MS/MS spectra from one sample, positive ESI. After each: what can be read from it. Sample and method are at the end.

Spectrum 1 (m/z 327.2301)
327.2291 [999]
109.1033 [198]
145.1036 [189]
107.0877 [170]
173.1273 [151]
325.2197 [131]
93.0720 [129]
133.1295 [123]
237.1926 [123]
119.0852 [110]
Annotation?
Best ion formula, uncertain: C22H31O2+. A better scan would help confirm this. Much of the strong signal is not assigned to this ion. RT = 590 s

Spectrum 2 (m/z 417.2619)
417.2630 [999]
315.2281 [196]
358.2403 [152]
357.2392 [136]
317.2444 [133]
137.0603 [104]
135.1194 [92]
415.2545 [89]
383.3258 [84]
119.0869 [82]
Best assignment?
Best ion formula, uncertain: C25H37O5+. A better scan would help confirm this. RT = 588 s

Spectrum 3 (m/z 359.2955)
135.1162 [999] C10H15+
163.1499 [774]
121.1019 [711] C9H13+
149.1321 [641] C11H17+
359.2935 [593] precursor
109.1030 [502]
107.0880 [475]
175.1459 [458]
119.0866 [380] C9H11+
177.1272 [362] C12H17O+
Identity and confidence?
Tentatively Lithocholic acid, CC(CCC(=O)O)C1CCC2C3CCC4CC(O)CCC4(C)C3CCC12C (C24H40O3, [M+H-H2O]+). Likely class: Steroids and steroid derivatives. Estimated probability 0.56. RT = 589 s.
Chance of each structure for C24H40O3 [M+H-H2O]+: Lithocholic acid, CC(CCC(=O)O)C1CCC2C3CCC4CC(O)CCC4(C)C3CCC12C (56%) | CC(CCC(=O)O)C1CCC2C3CCC4CCCC(O)C4(C)C3CCC12C (4%) | 7alpha-Hydroxy-5beta-cholan-24-oic Acid, CC(CCC(=O)O)C1CCC2C3C(O)CC4CCCCC4(C)C3CCC12C (3%) | not listed (37%)

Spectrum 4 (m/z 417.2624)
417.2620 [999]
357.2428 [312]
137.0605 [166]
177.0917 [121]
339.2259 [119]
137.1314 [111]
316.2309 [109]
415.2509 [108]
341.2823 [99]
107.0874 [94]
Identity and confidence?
Best ion formula, uncertain: C25H37O5+. RT = 590 s

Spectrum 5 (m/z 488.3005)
388.2489 [999] C23H34NO4+
370.2375 [787] C23H32NO3+
313.2766 [778]
166.0487 [759] C8H8NO3+
352.2274 [662] C23H30NO2+
389.2478 [332] C27H33O2+
371.2409 [330]
148.0393 [325] C8H6NO2+
314.2765 [325]
217.1918 [287]
What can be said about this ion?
Best ion formula, uncertain: C28H42NO6+. Estimated probability 0.66. RT = 592 s

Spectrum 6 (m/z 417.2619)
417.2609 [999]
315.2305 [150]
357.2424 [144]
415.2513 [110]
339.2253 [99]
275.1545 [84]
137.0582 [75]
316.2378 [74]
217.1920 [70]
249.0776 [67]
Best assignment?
Best ion formula, uncertain: C23H38NaO5+. A better scan would help confirm this. RT = 597 s

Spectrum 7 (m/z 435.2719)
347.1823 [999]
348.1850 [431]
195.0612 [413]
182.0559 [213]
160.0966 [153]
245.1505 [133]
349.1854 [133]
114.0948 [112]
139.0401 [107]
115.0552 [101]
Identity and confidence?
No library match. No confident formula. Fragments with one fitting formula: 115.0552 C9H7+. RT = 585 s

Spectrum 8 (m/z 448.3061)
196.0591 [999] C9H10NO4+
178.0494 [741] C9H8NO3+
160.0390 [609] C9H6NO2+
448.3063 [579] precursor
128.1045 [266]
174.1119 [226] C8H16NO3+
149.0985 [192]
330.2453 [180] C21H32NO2+
348.2607 [134]
430.2972 [131] C26H40NO4+
Best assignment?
Best ion formula, uncertain: C26H42NO5+. Estimated probability 0.77. RT = 586 s

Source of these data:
Sample origin: Homo sapiens
Acquired on: maXis
Study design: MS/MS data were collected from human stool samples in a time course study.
Material: stool
Method: maXis instrument, MS/MS
Study: Human Stool Study from Human Stool
Tags: Human, Time Course, Stool
